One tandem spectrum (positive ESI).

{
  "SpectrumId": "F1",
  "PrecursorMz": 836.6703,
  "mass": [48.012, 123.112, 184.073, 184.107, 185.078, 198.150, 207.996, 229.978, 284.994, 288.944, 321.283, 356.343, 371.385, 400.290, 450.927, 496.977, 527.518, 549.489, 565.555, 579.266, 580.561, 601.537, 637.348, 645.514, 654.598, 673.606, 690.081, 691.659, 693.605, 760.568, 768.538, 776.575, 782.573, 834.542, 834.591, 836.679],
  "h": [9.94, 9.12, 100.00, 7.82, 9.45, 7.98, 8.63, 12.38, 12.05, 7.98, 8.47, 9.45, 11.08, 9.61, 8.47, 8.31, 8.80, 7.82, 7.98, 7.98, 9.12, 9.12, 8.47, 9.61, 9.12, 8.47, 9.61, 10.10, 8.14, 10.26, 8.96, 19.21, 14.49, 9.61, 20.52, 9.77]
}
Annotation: Ion formula probably C49H92N2O6P+. The selected precursor is its M+1 isotope peak. Observed at 511 s.

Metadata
Source given for the study: Homo sapiens
Instrument: maXis
Preparation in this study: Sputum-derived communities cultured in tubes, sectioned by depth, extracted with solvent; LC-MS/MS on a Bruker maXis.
Material: sputum culture section
Data set: 3D WinCF Tubes
